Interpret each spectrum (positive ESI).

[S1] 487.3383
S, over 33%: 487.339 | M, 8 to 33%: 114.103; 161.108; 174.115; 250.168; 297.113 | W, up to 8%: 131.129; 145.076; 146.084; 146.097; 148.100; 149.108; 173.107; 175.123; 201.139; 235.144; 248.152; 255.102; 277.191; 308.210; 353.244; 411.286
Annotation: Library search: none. Formula: undetermined. By mass alone: 161.108 C10H13N2+, 149.108 C9H13N2+, 146.097 C10H12N+, 145.076 C9H9N2+, 131.129 C5H15N4+, 114.103 C5H12N3+. tR 5.9 min.

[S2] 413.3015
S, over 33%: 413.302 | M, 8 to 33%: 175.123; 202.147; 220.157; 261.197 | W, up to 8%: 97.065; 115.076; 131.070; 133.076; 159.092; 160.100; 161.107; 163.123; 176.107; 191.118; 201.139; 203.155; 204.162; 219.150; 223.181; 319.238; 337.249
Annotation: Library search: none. Ranked ion formulas (unconfirmed): C22H41N2O5+ 0.65. Under C22H41N2O5+: fragment formulas: 337.249 C19H33N2O3+, 319.238 C19H31N2O2+, 223.181 C13H23N2O+, 219.150 C13H19N2O+, 203.155 C13H19N2+, 201.139 C13H17N2+, 191.118 C11H15N2O+, 176.107 C11H14NO+, 175.123 C11H15N2+, 163.123 C10H15N2+, 161.107 C10H13N2+, 159.092 C10H11N2+, 131.070 C6H11O3+, 115.076 C6H11O2+, 97.065 C6H9O+. tR 6.4 min.

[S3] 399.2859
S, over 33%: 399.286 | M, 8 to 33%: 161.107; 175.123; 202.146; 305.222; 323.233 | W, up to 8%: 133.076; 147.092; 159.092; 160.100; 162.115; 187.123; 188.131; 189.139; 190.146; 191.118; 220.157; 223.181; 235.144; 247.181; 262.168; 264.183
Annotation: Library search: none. Ranked ion formulas (unconfirmed): C21H39N2O5+ 0.41. By mass alone: 161.107 C10H13N2+, 159.092 C10H11N2+, 147.092 C9H11N2+. Commonly read as 159.092 (tryptophan immonium), though other structures fit. tR 5.6 min.

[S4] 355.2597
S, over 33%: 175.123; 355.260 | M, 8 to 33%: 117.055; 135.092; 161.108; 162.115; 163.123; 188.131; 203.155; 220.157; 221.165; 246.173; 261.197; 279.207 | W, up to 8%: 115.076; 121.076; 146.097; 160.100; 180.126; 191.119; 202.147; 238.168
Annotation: Tentatively Cc1cccc(N(CC(C)O)CC(C)O)c1N(CC(C)O)CC(C)O or a related isomer (C19H34N2O4, [M+H]+). Likely class: Benzene and substituted derivatives. (p = 0.51). tR 6.1 min.
Assigned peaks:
355.260 C19H35N2O4+ (precursor)
279.207 C16H27N2O2+ (C3H8O2 lost)
261.197 C16H25N2O+ (C3H10O3 lost)
238.168 C13H22N2O2+•
221.165 C13H21N2O+ (C6H14O3 lost)
220.157 C13H20N2O+•
191.119 C11H15N2O+ (C8H20O3 lost)
188.131 C12H16N2+•
180.126 C10H16N2O+•
175.123 C11H15N2+ (C8H20O4 lost)
163.123 C10H15N2+ (C9H20O4 lost)
162.115 C10H14N2+•
161.108 C10H13N2+ (C9H22O4 lost)
160.100 C10H12N2+•
146.097 C10H12N+
135.092 C8H11N2+
121.076 C7H9N2+
117.055 C5H9O3+
115.076 C6H11O2+
Possible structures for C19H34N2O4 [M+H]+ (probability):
Cc1cccc(N(CC(C)O)CC(C)O)c1N(CC(C)O)CC(C)O, p=33%
Cc1ccc(N(CC(C)O)CC(C)O)cc1N(CC(C)O)CC(C)O, p=5%
none of these, p=62%

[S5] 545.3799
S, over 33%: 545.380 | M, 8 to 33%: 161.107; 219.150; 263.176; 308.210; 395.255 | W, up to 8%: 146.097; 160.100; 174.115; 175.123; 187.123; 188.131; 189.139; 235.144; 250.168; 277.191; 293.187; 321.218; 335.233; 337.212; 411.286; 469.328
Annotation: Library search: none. Formula: undetermined. By mass alone: 161.107 C10H13N2+, 146.097 C10H12N+. tR 5.9 min.

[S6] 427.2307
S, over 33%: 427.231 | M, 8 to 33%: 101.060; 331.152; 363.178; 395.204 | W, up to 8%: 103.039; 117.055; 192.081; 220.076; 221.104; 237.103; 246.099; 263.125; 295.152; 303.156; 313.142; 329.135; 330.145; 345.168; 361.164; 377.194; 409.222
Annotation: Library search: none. Ranked ion formulas (unconfirmed): C20H36NaO8+ 0.35. Mass differences fit CH4O to 395.204. By mass alone: 101.060 C5H9O2+. tR 6.2 min.

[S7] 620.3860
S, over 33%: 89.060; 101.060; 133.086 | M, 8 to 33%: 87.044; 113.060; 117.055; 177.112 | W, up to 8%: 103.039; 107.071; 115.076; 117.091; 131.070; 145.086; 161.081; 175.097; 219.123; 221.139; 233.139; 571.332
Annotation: Tentatively CCOC(=O)CCOCCOCCOCCOCCOCCOCCOCCOCCOCCOCCOCCO (C27H54O14, [M+NH4]+). (p = 0.52). tR 5.7 min.
Assigned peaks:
177.112 C8H17O4+
131.070 C6H11O3+
117.055 C5H9O3+
113.060 C6H9O2+
101.060 C5H9O2+
89.060 C4H9O2+
87.044 C4H7O2+
Possible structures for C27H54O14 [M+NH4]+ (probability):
CCOC(=O)CCOCCOCCOCCOCCOCCOCCOCCOCCOCCOCCOCCO, p=52%
CCC(=O)OCCOCCOCCOCCOCCOCCOCCOCCOCCOCCOCCOCCO (in silico), p=3%
none of these, p=45%

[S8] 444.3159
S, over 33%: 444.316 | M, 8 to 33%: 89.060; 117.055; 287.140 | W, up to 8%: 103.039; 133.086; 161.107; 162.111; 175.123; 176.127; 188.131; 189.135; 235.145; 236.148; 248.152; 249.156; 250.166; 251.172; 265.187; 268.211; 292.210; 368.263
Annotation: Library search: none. Formula: undetermined. By mass alone: 161.107 C10H13N2+, 117.055 C5H9O3+, 103.039 C4H7O3+, 89.060 C4H9O2+. Commonly read as 89.060 (polyethylene glycol unit), though other structures fit. tR 5.9 min.

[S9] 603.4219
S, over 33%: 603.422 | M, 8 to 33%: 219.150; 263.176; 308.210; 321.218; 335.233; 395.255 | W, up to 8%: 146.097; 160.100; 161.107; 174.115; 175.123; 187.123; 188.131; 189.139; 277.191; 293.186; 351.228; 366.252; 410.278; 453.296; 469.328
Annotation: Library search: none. Formula: undetermined. By mass alone: 161.107 C10H13N2+, 146.097 C10H12N+. tR 6.4 min.

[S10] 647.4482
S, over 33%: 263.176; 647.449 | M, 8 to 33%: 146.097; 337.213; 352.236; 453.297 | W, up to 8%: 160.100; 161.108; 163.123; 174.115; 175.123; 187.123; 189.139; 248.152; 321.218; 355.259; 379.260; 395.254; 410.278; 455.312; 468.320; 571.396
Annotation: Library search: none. Formula: undetermined. By mass alone: 163.123 C10H15N2+, 161.108 C10H13N2+, 146.097 C10H12N+. tR 6.3 min.

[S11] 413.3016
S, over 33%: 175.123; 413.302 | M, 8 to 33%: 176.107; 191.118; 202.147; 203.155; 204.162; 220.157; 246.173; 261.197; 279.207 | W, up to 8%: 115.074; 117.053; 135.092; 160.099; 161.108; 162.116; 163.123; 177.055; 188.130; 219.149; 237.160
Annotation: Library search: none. Ranked ion formulas (unconfirmed): C22H41N2O5+ 0.79. Top candidate: [M+H]+ of C22H40N2O5. Under C22H41N2O5+: fragments: 279.207 C16H27N2O2+, 237.160 C13H21N2O2+, 219.149 C13H19N2O+, 203.155 C13H19N2+, 191.118 C11H15N2O+, 177.055 C10H9O3+, 176.107 C11H14NO+, 175.123 C11H15N2+, 163.123 C10H15N2+, 161.108 C10H13N2+, 135.092 C8H11N2+. tR 5.8 min.

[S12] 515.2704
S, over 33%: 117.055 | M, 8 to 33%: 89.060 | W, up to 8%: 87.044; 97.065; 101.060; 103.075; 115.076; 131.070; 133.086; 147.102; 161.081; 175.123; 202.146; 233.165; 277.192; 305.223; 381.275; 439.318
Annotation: Likely formula C22H42O13 ([M+H]+, ion C22H43O13+). Likely class: Carboxylic acids and derivatives. (p = 0.88). tR 5.6 min.
Assigned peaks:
161.081 C7H13O4+
117.055 C5H9O3+
89.060 C4H9O2+
Possible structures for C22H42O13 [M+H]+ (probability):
COC(=O)COCCOCCOCCOCCOCCOCCOCCOCCOCC(=O)OC, p=35%
O=C(O)CCOCCOCCOCCOCCOCCOCCOCCOCCOCCC(=O)O, p=24%
none of these, p=41%

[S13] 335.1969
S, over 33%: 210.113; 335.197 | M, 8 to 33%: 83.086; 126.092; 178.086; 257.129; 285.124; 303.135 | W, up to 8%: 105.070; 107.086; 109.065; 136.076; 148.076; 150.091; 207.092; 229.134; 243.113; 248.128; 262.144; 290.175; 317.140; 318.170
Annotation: Likely formula C18H26N2O4 ([M+H]+, ion C18H27N2O4+). (p = 0.88). tR 5.8 min.
Assigned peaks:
335.197 C18H27N2O4+ (precursor)
257.129 C15H17N2O2+ (C3H10O2 lost)
210.113 C11H16NO3+ (C7H11NO lost)
178.086 C10H12NO2+ (C8H15NO2 lost)
150.091 C9H12NO+ (C9H15NO3 lost)
126.092 C7H12NO+
83.086 C6H11+

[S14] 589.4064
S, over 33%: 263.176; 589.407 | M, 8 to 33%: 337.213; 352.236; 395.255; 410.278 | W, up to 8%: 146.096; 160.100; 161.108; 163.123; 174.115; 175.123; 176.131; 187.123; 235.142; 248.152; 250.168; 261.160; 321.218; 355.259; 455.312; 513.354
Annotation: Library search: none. Formula: undetermined. By mass alone: 163.123 C10H15N2+, 161.108 C10H13N2+, 146.096 C10H12N+. tR 5.8 min.

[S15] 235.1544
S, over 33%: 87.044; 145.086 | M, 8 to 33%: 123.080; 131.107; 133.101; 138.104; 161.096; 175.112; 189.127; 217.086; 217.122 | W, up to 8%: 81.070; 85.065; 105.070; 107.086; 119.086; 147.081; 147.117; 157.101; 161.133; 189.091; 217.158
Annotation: Likely formula C11H22O5 ([M+H]+, ion C11H23O5+). (p = 0.84). tR 6.1 min.
Assigned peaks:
147.081 C10H11O+ (CH12O4 lost)
145.086 C7H13O3+ (C4H10O2 lost)
131.107 C7H15O2+ (C4H8O3 lost)
123.080 C8H11O+ (C3H12O4 lost)
119.086 C9H11+ (C2H12O5 lost)
107.086 C8H11+ (C3H12O5 lost)
105.070 C8H9+ (C3H14O5 lost)
87.044 C4H7O2+ (C7H16O3 lost)
85.065 C5H9O+ (C6H14O4 lost)
81.070 C6H9+ (C5H14O5 lost)

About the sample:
Source given for the study: environmental samples
MS platform: Q Exactive
Preparation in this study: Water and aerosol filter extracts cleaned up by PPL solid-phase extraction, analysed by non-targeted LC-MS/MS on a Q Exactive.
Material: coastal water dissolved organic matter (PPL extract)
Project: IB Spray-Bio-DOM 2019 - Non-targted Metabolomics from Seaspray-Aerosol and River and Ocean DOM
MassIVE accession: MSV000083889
